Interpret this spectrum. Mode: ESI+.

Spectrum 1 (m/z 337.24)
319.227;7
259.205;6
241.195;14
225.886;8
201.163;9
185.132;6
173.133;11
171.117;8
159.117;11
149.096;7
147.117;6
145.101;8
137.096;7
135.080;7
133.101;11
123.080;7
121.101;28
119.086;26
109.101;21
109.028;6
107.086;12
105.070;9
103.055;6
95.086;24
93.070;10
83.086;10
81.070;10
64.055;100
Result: Low-mass fragments fit 173.133 C13H17+, 145.101 C11H13+, 137.096 C9H13O+, 135.080 C9H11O+, 119.086 C9H11+, 109.101 C8H13+, 107.086 C8H11+, 105.070 C8H9+, 95.086 C7H11+, 93.070 C7H9+, 83.086 C6H11+, 81.070 C6H9+. RT = 248 s

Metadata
Species: Euphorbiaceae
Acquired on: Q-Exactive Plus
Preparation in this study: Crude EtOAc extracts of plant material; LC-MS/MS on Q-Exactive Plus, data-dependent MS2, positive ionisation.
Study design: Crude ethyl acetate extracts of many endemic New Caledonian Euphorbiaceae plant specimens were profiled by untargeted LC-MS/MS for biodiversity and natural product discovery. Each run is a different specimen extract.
Material: plant crude extract
Method: Q-Exactive Plus, ddMS2, positive mode
Extract: ethyl acetate
Setting: New Caledonia
Study: New Caledonian Euphorbiaceae part2
MassIVE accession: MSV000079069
